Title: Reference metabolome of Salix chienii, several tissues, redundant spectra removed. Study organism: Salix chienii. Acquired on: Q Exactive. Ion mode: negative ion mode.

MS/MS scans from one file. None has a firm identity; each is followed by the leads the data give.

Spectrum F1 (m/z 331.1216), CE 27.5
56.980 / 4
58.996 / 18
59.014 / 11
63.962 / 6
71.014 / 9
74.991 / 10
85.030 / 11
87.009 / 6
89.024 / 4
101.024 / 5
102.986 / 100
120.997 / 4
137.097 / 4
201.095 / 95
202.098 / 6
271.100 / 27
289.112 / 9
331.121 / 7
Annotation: Tentative composition C15H23O6S-. Estimated probability 0.78.
Peak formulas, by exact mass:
58.996 C2H3S-
59.014 C2H3O2-
71.014 C3H3O2-
74.991 C2H3OS-
85.030 C4H5O2-
87.009 C3H3O3-
89.024 C3H5O3-
101.024 C4H5O3-
102.986 C3H3O2S-
120.997 C3H5O3S-
137.097 C9H13O- (loss of C6H10O5S)
201.095 C10H17O2S- (loss of C5H6O4)
289.112 C13H21O5S- (loss of C2H2O)
331.121 C15H23O6S- precursor

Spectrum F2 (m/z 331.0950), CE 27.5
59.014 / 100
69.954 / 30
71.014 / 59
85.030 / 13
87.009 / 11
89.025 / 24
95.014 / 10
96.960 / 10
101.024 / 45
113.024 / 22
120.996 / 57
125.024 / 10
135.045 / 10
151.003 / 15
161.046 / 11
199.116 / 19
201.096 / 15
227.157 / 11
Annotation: Low-mass fragments fit 113.024 C5H5O3-, 101.024 C4H5O3-, 95.014 C5H3O2-, 89.025 C3H5O3-, 87.009 C3H3O3-, 85.030 C4H5O2-, 71.014 C3H3O2-, 59.014 C2H3O2-. No confident formula. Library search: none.

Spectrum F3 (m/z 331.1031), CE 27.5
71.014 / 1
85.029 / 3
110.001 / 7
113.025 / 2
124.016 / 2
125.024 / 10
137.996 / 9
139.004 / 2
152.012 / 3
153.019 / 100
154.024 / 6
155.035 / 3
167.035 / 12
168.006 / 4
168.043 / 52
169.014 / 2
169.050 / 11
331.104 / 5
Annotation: Tentatively Koaburaside, COc1cc(OC2OC(CO)C(O)C(O)C2O)cc(OC)c1O or a related isomer (C14H20O9, [M-H]-). Estimated probability 0.52.
Peak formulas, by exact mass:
125.024 C6H5O3-
153.019 C7H5O4- (loss of C7H14O5)
167.035 C8H7O4- (loss of C6H12O5)
168.043 C8H8O4-•
169.050 C8H9O4- (loss of C6H10O5)
331.104 C14H19O9- precursor
Candidates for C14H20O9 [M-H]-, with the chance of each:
0.41 Koaburaside, COc1cc(OC2OC(CO)C(O)C(O)C2O)cc(OC)c1O
0.07 Leonuriside A, COc1cc(O)cc(OC)c1OC1OC(CO)C(O)C(O)C1O
0.52 not listed

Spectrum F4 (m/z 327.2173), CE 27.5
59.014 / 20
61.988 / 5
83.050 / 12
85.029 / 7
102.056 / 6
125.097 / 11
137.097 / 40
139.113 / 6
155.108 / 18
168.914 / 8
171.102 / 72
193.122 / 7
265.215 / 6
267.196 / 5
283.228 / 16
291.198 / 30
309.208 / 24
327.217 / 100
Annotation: Tentatively the lipid FA 18:2;O3 (C18H32O5, [M-H]-). Estimated probability 0.54.
Peak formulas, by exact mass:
59.014 C2H3O2-
83.050 C5H7O-
85.029 C4H5O2-
125.097 C8H13O-
137.097 C9H13O- (loss of C9H18O4)
139.113 C9H15O- (loss of C9H16O4)
155.108 C9H15O2- (loss of C9H16O3)
171.102 C9H15O3- (loss of C9H16O2)
267.196 C16H27O3- (loss of C2H4O2)
283.228 C17H31O3- (loss of CO2)
291.198 C18H27O3- (loss of 2 H2O)
309.208 C18H29O4- (loss of H2O)
327.217 C18H31O5- precursor

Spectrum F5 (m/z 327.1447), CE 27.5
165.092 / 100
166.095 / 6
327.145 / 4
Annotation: Ion C16H23O7-, likely [M-H]- of C16H24O7; structure open. Estimated probability 0.90.
Peak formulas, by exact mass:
165.092 C10H13O2- (loss of C6H10O5)
327.145 C16H23O7- precursor
Candidates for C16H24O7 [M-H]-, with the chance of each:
0.08 Xylaroside B, CCCc1cccc(OC2OC(CO)C(O)C(O)C2O)c1CO
0.04 Cymorcin monoglucoside, Cc1c(O)cc(C(C)C)cc1OC1OC(CO)C(O)C(O)C1O
0.04 3-Hydroxy-4-isopropylbenzyl alcohol 3-glucoside, CC(C)c1ccc(CO)cc1OC1OC(CO)C(O)C(O)C1O
0.84 not listed

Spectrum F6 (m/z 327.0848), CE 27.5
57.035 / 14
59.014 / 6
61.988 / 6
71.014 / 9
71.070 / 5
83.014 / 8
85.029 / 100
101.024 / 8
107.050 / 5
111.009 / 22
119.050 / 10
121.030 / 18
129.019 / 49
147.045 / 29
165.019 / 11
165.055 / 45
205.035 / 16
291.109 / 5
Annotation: Tentative formulas, best first: C11H20O9P- 0.68; C13H15N2O8- 0.12. Assuming C11H20O9P-: fragments: 165.055 C9H9O3-, 165.019 C8H5O4-, 147.045 C9H7O2-, 129.019 C5H5O4-, 121.030 C7H5O2-, 119.050 C8H7O-, 111.009 C5H3O3-, 107.050 C7H7O-, 101.024 C4H5O3-, 85.029 C4H5O2-, 83.014 C4H3O2-, 71.014 C3H3O2-, 59.014 C2H3O2-, 57.035 C3H5O-. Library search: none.

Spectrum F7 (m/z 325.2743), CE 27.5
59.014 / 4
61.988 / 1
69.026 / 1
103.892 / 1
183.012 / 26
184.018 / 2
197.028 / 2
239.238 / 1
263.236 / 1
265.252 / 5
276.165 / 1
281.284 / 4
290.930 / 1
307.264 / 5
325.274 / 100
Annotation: Neutral losses: H2O to 307.264, CO2 to 281.284, C2H4O2 to 265.252. Low-mass fragments fit 59.014 C2H3O2-. No confident formula. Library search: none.

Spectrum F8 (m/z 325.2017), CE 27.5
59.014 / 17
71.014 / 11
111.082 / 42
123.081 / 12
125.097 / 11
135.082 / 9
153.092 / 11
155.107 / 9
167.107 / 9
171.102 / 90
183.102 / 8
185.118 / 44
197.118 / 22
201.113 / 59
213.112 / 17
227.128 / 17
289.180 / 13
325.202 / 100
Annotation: Tentatively the lipid FA 18:3;O3 (C18H30O5, [M-H]-). Estimated probability 0.61.
Peak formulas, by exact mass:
59.014 C2H3O2-
71.014 C3H3O2-
111.082 C7H11O-
123.081 C8H11O-
125.097 C8H13O-
135.082 C9H11O- (loss of C9H18O4)
153.092 C9H13O2- (loss of C9H16O3)
155.107 C9H15O2- (loss of C9H14O3)
167.107 C10H15O2- (loss of C8H14O3)
171.102 C9H15O3- (loss of C9H14O2)
183.102 C10H15O3- (loss of C8H14O2)
185.118 C10H17O3- (loss of C8H12O2)
197.118 C11H17O3- (loss of C7H12O2)
201.113 C10H17O4- (loss of C8H12O)
227.128 C12H19O4- (loss of C6H10O)
289.180 C18H25O3- (loss of 2 H2O)
325.202 C18H29O5- precursor

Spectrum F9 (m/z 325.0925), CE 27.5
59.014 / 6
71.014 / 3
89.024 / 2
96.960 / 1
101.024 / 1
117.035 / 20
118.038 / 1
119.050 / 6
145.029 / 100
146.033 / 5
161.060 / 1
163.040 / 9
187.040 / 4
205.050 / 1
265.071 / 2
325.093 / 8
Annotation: Tentatively O=C(C=Cc1ccc(O)cc1)OC1C(O)OC(CO)C(O)C1O or a related isomer (C15H18O8, [M-H]-). Likely class: Cinnamic acids and derivatives. Estimated probability 0.52.
Peak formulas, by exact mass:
59.014 C2H3O2-
117.035 C8H5O-
119.050 C8H7O-
145.029 C9H5O2- (loss of C6H12O6)
163.040 C9H7O3- (loss of C6H10O5)
187.040 C11H7O3- (loss of C4H10O5)
325.093 C15H17O8- precursor
Candidates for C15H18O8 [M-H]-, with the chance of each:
0.22 O=C(C=Cc1ccc(O)cc1)OC1C(O)OC(CO)C(O)C1O
0.03 O=C(C=Cc1ccc(O)cc1)OC1C(CO)OC(O)C(O)C1O
0.75 not listed

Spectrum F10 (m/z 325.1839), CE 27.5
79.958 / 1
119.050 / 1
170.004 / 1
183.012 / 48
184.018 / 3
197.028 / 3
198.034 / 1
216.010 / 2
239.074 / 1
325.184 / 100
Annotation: Tentatively 4-dodecan-6-ylbenzenesulfonic acid, CCCCCCC(CCCCC)c1ccc(S(=O)(=O)O)cc1 or a related isomer (C18H30O3S, [M-H]-). Estimated probability 0.52.
Peak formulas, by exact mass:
183.012 C8H7O3S- (loss of C10H22)
197.028 C9H9O3S- (loss of C9H20)
325.184 C18H29O3S- precursor
Candidates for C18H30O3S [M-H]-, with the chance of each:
0.30 4-dodecan-3-ylbenzenesulfonic acid, CCCCCCCCCC(CC)c1ccc(S(=O)(=O)O)cc1
0.09 4-dodecan-2-ylbenzenesulfonic acid, CCCCCCCCCCC(C)c1ccc(S(=O)(=O)O)cc1
0.03 4-dodecan-6-ylbenzenesulfonic acid, CCCCCCC(CCCCC)c1ccc(S(=O)(=O)O)cc1
0.03 4-(4,6,8-trimethylnonan-3-yl)benzenesulfonic acid, CCC(c1ccc(S(=O)(=O)O)cc1)C(C)CC(C)CC(C)C
0.55 not listed

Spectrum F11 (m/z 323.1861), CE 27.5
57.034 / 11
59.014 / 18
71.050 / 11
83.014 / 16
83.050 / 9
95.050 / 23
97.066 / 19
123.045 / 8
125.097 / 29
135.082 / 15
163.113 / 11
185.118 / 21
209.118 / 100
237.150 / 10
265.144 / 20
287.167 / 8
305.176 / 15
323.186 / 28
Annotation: Tentatively the lipid FA 18:4;O3 (C18H28O5, [M-H]-). Estimated probability 0.51.
Peak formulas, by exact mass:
57.034 C3H5O-
59.014 C2H3O2-
71.050 C4H7O-
83.014 C4H3O2-
83.050 C5H7O-
95.050 C6H7O-
97.066 C6H9O-
123.045 C7H7O2-
125.097 C8H13O- (loss of C10H14O4)
135.082 C9H11O- (loss of C9H16O4)
163.113 C11H15O- (loss of C7H12O4)
185.118 C10H17O3- (loss of C8H10O2)
209.118 C12H17O3- (loss of C6H10O2)
237.150 C14H21O3- (loss of C4H6O2)
265.144 C15H21O4- (loss of C3H6O)
287.167 C18H23O3- (loss of 2 H2O)
305.176 C18H25O4- (loss of H2O)
323.186 C18H27O5- precursor

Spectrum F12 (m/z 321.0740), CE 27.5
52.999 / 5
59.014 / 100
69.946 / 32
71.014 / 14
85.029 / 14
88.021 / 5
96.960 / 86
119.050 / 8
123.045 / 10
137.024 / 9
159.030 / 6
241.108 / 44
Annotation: Neutral losses: HPO3 to 241.108. Low-mass fragments fit 85.029 C4H5O2-, 71.014 C3H3O2-, 59.014 C2H3O2-. No confident formula. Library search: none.

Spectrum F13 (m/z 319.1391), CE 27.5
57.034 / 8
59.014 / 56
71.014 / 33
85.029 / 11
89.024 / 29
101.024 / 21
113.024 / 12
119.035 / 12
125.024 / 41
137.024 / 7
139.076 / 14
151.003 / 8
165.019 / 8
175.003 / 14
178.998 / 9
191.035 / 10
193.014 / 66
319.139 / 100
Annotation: Neutral losses: C6H12O6 to 139.076. Tentative formulas, best first: C14H23O8- 0.69. Assuming C14H23O8-: fragment formulas: 165.019 C8H5O4-, 139.076 C8H11O2-, 137.024 C7H5O3-, 125.024 C6H5O3-, 119.035 C4H7O4-, 113.024 C5H5O3-, 101.024 C4H5O3-, 89.024 C3H5O3-, 85.029 C4H5O2-, 71.014 C3H3O2-, 59.014 C2H3O2-, 57.034 C3H5O-. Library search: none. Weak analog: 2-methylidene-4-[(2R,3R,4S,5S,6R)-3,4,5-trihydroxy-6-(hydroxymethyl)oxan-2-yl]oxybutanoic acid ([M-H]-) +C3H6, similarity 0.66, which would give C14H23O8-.

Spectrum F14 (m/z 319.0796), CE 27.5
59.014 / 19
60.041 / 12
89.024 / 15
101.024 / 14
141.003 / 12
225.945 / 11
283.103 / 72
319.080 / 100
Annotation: Tentative composition C10H20ClO9-. Estimated probability 0.57.
Peak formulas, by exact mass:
59.014 C2H3O2-
89.024 C3H5O3-
101.024 C4H5O3-
283.103 C10H19O9- (loss of HCl)
319.080 C10H20ClO9- precursor
Candidates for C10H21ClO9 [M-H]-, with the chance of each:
0.46 10-chlorodecane-1,2,3,4,5,6,7,8,9-nonol, OCC(O)C(O)C(O)C(O)C(O)C(O)C(O)C(O)CCl
0.54 not listed

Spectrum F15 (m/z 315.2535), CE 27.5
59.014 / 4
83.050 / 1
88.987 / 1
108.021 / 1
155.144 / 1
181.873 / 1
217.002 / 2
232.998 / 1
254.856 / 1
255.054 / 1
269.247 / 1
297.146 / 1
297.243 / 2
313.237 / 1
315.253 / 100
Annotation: Ion formula C18H35O4-; adduct and structure open.

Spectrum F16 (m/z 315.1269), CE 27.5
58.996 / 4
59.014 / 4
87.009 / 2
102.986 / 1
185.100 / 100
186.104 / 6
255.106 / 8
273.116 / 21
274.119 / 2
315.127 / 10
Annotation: Neutral losses: C2H2O to 273.116. Tentative formulas, best first: C15H23O5S- 0.86. If right, neutral C15H24O5S, [M-H]-. Assuming C15H23O5S-: fragment formulas: 273.116 C13H21O4S-, 255.106 C13H19O3S-, 185.100 C10H17OS-, 59.014 C2H3O2-, 58.996 C2H3S-. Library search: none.

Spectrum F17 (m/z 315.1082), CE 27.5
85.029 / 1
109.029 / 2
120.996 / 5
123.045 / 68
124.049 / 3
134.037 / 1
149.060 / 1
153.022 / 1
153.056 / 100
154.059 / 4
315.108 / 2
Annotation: Tentatively Cimidahurinine, OCCc1ccc(O)c(OC2OC(CO)C(O)C(O)C2O)c1 or a related isomer (C14H20O8, [M-H]-). Estimated probability 0.51.
Peak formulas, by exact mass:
123.045 C7H7O2- (loss of C7H12O6)
153.056 C8H9O3- (loss of C6H10O5)
315.108 C14H19O8- precursor
Candidates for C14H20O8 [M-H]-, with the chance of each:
0.10 2-Hydroxy-4-(2-hydroxyethyl)phenyl-beta-D-glucopyranoside, OCCc1ccc(OC2OC(CO)C(O)C(O)C2O)c(O)c1
0.05 Cimidahurinine, OCCc1ccc(O)c(OC2OC(CO)C(O)C(O)C2O)c1
0.85 not listed

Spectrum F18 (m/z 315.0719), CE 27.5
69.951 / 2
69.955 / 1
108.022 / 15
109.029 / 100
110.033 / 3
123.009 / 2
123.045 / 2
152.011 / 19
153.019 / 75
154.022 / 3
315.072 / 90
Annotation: Tentatively 2,3-dihydroxybenzoic acid 3-O-glucoside, O=C(O)c1cccc(OC2OC(CO)C(O)C(O)C2O)c1O or a related isomer (C13H16O9, [M-H]-). Likely class: Organooxygen compounds. Estimated probability 0.51.
Peak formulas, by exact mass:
108.022 C6H4O2-•
109.029 C6H5O2-
152.011 C7H4O4-•
153.019 C7H5O4- (loss of C6H10O5)
315.072 C13H15O9- precursor
Candidates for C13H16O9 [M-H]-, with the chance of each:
0.18 2,3-dihydroxybenzoic acid 3-O-glucoside, O=C(O)c1cccc(OC2OC(CO)C(O)C(O)C2O)c1O
0.09 Protocatechuic acid 3-glucoside, O=C(O)c1ccc(O)c(OC2OC(CO)C(O)C(O)C2O)c1
0.06 Protocatechuic acid 4-O-beta-glucoside, O=C(O)c1ccc(OC2OC(CO)C(O)C(O)C2O)c(O)c1
0.67 not listed

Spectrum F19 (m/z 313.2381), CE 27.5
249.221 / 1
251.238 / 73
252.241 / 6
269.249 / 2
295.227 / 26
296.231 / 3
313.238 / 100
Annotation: Tentatively the lipid FA 18:1;O2 (C18H34O4, [M-H]-). Estimated probability 0.52.
Peak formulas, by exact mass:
251.238 C17H31O- (loss of CH2O3)
295.227 C18H31O3- (loss of H2O)
313.238 C18H33O4- precursor

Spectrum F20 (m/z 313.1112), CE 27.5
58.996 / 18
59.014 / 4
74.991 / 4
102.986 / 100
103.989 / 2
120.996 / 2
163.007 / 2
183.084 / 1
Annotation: Tentative composition C15H21O5S-. Estimated probability 0.68.
Peak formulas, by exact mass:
58.996 C2H3S-
102.986 C3H3O2S-

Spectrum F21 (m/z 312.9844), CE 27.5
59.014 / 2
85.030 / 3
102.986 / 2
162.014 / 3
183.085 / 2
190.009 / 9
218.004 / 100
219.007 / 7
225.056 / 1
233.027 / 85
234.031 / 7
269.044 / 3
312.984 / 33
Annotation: Neutral losses: SO3 to 233.027. Tentative formulas, best first: C12H9O6S2- 0.40. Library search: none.

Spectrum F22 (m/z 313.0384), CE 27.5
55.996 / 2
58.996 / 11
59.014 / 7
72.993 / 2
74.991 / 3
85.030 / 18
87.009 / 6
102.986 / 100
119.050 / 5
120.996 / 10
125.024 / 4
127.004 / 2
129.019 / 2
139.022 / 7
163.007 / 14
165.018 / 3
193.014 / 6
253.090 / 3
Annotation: Tentative formulas, best first: C13H13O7S- 0.51. If right, neutral C13H14O7S, [M-H]-. Assuming C13H13O7S-: fragments: 163.007 C5H7O4S-, 139.022 C7H7OS-, 125.024 C6H5O3-, 120.996 C3H5O3S-, 119.050 C8H7O-, 102.986 C3H3O2S-, 87.009 C3H3O3-, 85.030 C4H5O2-, 59.014 C2H3O2-, 58.996 C2H3S-. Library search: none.

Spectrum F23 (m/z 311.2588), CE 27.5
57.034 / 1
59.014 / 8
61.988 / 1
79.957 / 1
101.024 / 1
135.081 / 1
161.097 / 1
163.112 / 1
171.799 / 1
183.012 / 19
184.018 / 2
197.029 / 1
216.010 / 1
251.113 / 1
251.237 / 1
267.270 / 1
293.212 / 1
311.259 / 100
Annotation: Ion C19H35O3-, likely [M-H]- of C19H36O3; structure open.

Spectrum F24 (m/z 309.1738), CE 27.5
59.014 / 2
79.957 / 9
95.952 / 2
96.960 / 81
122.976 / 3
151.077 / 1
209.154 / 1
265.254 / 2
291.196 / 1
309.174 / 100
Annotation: [M-H]- of C14H30O5S; probably C12-ae1s (tentative), CCCCCCCCCCCCOCCOS(=O)(=O)O or a near isomer. Likely class: Organic sulfuric acids and derivatives. Estimated probability 0.81.
Peak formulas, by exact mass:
96.960 HO4S-
309.174 C14H29O5S- precursor
Candidates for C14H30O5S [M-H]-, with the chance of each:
0.81 C12-ae1s (tentative), CCCCCCCCCCCCOCCOS(=O)(=O)O
0.19 not listed

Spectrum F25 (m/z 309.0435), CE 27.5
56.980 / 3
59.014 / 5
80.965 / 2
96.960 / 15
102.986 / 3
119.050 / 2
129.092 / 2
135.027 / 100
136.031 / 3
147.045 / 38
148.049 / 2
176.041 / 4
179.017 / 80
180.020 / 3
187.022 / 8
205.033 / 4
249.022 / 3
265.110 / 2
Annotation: Tentative formulas, best first: C14H13O6S- 0.89. If right, neutral C14H14O6S, [M-H]-. Assuming C14H13O6S-: peaks explained: 205.033 C11H9O2S-, 187.022 C11H7OS-, 179.017 C9H7O2S-, 147.045 C9H7O2-, 135.027 C8H7S-, 96.960 HO4S-, 59.014 C2H3O2-. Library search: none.
